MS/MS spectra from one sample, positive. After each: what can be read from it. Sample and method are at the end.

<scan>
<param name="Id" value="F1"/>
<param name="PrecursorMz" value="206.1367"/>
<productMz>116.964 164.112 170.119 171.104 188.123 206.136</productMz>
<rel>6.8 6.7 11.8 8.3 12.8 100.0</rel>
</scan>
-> Ion formula C9H20NO4+; adduct and structure open. This scan alone may not settle the call. Elutes at 6.7 min.

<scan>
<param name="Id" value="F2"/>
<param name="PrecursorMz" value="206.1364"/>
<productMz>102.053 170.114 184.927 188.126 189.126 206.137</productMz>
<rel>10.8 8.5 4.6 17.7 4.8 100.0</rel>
<label>"C4H8NO2+" "" "" "C9H18NO3+" "" "precursor"</label>
</scan>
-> Tentatively Dexpanthenol, CC(C)(CO)C(O)C(=O)NCCCO or a related isomer (C9H19NO4, [M+H]+). This scan alone may not settle the call. Elutes at 6.8 min.
Ranked candidates for C9H19NO4 [M+H]+: Dexpanthenol, CC(C)(CO)C(O)C(=O)NCCCO (0.40); CC(NCCCCCC(=O)O)C(O)O (0.12); CCCC(O)C1NC(CO)C(O)C1O (0.04); other (0.44)

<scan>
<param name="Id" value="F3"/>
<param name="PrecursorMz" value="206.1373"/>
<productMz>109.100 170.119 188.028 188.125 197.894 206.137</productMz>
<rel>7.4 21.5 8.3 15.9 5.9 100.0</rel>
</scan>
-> Ion formula C9H20NO4+; adduct and structure open. This scan alone may not settle the call. Elutes at 6.6 min.

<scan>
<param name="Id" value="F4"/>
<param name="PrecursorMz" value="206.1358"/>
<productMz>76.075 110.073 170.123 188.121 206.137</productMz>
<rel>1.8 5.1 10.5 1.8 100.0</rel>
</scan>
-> Ion formula C9H20NO4+; adduct and structure open. This scan alone may not settle the call. Elutes at 6.2 min.

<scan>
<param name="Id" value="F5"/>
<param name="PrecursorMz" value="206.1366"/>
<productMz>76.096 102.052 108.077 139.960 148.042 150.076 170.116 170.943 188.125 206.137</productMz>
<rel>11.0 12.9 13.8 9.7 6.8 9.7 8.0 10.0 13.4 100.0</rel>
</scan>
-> Ion formula C9H20NO4+; adduct and structure open. This scan alone may not settle the call. Elutes at 6.6 min.

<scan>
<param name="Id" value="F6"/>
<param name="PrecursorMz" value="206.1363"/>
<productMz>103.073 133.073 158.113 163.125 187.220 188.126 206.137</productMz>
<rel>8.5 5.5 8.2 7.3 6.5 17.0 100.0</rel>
<label>"C5H11O2+" "" "" "" "" "C9H18NO3+" "precursor"</label>
</scan>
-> Tentatively Dexpanthenol, CC(C)(CO)C(O)C(=O)NCCCO (C9H19NO4, [M+H]+). This scan alone may not settle the call. Elutes at 6.2 min.
Ranked candidates for C9H19NO4 [M+H]+: Dexpanthenol, CC(C)(CO)C(O)C(=O)NCCCO (0.67); other (0.33)

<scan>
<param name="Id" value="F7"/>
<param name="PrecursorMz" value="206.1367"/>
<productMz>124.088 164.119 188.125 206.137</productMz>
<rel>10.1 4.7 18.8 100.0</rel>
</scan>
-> Ion formula C9H20NO4+; adduct and structure open. This scan alone may not settle the call. Elutes at 6.3 min.

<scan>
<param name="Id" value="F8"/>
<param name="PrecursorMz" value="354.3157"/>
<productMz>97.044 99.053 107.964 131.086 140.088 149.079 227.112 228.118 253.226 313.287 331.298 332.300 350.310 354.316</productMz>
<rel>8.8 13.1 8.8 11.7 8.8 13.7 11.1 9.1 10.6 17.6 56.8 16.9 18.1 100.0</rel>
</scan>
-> Best ion formula, uncertain: C23H41NNa+. Another ion of the same compound would help confirm this. Elutes at 7.0 min.

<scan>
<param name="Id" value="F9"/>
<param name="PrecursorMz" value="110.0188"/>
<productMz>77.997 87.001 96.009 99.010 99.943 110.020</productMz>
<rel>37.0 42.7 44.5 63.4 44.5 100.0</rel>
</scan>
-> Probably not a sample metabolite as such: magnesium adduct ion, MgC2H7O2Na+. This scan alone may not settle the call. Elutes at 6.4 min.

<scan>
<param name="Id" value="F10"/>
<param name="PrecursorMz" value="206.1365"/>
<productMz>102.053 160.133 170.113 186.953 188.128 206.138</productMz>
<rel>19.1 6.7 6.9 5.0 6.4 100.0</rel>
<label>"C4H8NO2+" "C8H18NO2+" "" "" "C9H18NO3+" "precursor"</label>
</scan>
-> Best ion formula, uncertain: C9H20NO4+. Elutes at 6.1 min.
Ranked candidates for C9H19NO4 [M+H]+: Dexpanthenol, CC(C)(CO)C(O)C(=O)NCCCO (0.29); CC(C)CC(NC(C)C(O)O)C(=O)O (0.18); other (0.53)

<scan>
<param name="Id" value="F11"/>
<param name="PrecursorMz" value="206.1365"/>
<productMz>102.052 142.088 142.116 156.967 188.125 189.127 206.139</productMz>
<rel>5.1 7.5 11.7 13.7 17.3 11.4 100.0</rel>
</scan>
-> Ion formula C9H20NO4+; adduct and structure open. This scan alone may not settle the call. Elutes at 6.2 min.

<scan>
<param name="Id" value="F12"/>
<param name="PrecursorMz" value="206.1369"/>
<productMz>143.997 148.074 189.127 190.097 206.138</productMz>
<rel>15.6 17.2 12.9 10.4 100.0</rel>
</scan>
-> Ion formula C9H20NO4+; adduct and structure open. This scan alone may not settle the call. Elutes at 6.7 min.

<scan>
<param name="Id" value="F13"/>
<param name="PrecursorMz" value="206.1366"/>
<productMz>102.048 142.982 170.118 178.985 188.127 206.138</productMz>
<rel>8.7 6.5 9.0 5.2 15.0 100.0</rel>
<label>"" "" "C9H16NO2+" "" "C9H18NO3+" "precursor"</label>
</scan>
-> Likely formula C9H19NO4 ([M+H]+, ion C9H20NO4+). This scan alone may not settle the call. Elutes at 6.5 min.
Ranked candidates for C9H19NO4 [M+H]+: Dexpanthenol, CC(C)(CO)C(O)C(=O)NCCCO (0.26); other (0.74)

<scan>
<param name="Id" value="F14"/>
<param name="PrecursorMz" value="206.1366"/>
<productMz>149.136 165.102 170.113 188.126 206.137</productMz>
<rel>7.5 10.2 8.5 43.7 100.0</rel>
<label>"" "" "" "C9H18NO3+" "precursor"</label>
</scan>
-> Likely formula C9H19NO4 ([M+H]+, ion C9H20NO4+). This scan alone may not settle the call. Elutes at 6.9 min.
Ranked candidates for C9H19NO4 [M+H]+: Dexpanthenol, CC(C)(CO)C(O)C(=O)NCCCO (0.14); 2-(hydroxymethyl)-6-propylpiperidine-3,4,5-triol, CCCC1NC(CO)C(O)C(O)C1O (0.12); CCCC(O)C1NC(CO)C(O)C1O (0.09); 2-propylazepane-3,4,5,6-tetrol, CCCC1NCC(O)C(O)C(O)C1O (0.06); other (0.59)

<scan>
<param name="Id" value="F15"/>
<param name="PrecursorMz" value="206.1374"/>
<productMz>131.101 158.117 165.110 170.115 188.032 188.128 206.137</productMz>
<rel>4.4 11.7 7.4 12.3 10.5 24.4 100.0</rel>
<label>"" "C8H16NO2+" "C7H17O4+" "" "" "C9H18NO3+" "precursor"</label>
</scan>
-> Best ion formula, uncertain: C9H20NO4+. Elutes at 6.2 min.

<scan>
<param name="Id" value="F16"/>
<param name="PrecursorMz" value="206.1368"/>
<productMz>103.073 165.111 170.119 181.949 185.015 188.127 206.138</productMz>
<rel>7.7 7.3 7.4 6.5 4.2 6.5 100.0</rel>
<label>"" "C7H17O4+" "C9H16NO2+" "" "" "C9H18NO3+" "precursor"</label>
</scan>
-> Best ion formula, uncertain: C9H20NO4+. Elutes at 6.8 min.

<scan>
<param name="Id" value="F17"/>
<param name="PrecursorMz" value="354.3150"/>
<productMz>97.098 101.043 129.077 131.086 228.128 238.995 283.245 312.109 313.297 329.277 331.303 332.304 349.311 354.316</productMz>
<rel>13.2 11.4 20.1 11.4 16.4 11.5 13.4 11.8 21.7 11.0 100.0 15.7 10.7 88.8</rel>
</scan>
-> Best ion formula, uncertain: C23H41NNa+. Another ion of the same compound would help confirm this. Some main peaks are unassigned, so the spectrum may be mixed. Elutes at 7.0 min.

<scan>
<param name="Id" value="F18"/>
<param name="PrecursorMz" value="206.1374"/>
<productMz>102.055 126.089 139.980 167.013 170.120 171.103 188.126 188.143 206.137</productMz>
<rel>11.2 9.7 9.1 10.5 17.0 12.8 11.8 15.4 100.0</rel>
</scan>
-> Ion formula C9H20NO4+; adduct and structure open. This scan alone may not settle the call. Elutes at 7.0 min.

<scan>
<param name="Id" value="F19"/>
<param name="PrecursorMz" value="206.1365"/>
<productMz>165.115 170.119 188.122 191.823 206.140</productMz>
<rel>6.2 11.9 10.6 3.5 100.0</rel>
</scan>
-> Ion formula C9H20NO4+; adduct and structure open. This scan alone may not settle the call. Elutes at 6.9 min.

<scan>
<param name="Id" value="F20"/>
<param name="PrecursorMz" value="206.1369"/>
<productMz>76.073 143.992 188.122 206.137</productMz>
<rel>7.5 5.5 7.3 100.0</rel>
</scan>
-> Ion formula C9H20NO4+; adduct and structure open. This scan alone may not settle the call. Elutes at 6.8 min.

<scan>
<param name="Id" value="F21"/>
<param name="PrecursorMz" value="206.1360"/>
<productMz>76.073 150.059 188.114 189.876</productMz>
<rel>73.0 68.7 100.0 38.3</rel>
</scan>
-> Ion formula C9H20NO4+; adduct and structure open. This scan alone may not settle the call. Elutes at 6.3 min.

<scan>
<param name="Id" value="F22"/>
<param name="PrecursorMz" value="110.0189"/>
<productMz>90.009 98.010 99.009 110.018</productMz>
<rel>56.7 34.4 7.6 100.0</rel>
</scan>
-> Probably not a sample metabolite as such: magnesium adduct ion, MgC2H7O2Na+. This scan alone may not settle the call. Elutes at 6.5 min.

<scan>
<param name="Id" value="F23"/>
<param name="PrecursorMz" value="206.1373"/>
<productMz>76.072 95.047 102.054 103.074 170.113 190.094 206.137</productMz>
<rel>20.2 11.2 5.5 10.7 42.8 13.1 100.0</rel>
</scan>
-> Ion formula C9H20NO4+; adduct and structure open. This scan alone may not settle the call. Elutes at 6.3 min.

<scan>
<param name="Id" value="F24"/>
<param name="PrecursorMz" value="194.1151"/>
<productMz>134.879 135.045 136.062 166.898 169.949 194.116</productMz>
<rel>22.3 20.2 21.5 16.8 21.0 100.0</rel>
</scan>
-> Best ion formula, uncertain: C11H16NO2+. This scan alone may not settle the call. Elutes at 7.0 min.

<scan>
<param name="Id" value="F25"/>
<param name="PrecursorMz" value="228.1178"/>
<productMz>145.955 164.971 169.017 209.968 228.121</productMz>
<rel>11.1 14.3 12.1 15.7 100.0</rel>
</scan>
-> Ion formula C9H19NNaO4+; adduct and structure open. Another ion of the same compound would help confirm this. Elutes at 6.7 min.

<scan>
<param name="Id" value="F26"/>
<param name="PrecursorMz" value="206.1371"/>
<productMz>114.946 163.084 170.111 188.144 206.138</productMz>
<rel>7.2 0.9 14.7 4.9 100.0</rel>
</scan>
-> Ion formula C9H20NO4+; adduct and structure open. This scan alone may not settle the call. Elutes at 6.7 min.

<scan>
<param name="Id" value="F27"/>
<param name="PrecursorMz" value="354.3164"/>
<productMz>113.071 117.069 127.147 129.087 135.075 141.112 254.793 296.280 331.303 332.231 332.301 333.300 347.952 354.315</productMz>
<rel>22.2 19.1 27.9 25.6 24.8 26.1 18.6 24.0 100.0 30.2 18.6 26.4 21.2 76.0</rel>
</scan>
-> Best ion formula, uncertain: C23H41NNa+. Another ion of the same compound would help confirm this. Some main peaks are unassigned, so the spectrum may be mixed. Elutes at 6.6 min.

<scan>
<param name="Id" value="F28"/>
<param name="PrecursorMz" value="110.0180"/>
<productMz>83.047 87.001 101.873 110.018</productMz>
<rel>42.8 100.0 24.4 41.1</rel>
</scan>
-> Probably not a sample metabolite as such: magnesium adduct ion, MgC2H7O2Na+. This scan alone may not settle the call. Elutes at 6.3 min.

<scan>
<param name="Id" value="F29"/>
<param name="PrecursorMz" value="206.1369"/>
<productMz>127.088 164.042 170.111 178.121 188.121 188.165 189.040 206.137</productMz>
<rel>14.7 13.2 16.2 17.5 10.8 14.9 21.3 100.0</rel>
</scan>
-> Ion formula C9H20NO4+; adduct and structure open. This scan alone may not settle the call. Elutes at 6.2 min.

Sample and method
MS platform: maXis
Sample metadata: run type: blank
Project: skin swabs
Accession: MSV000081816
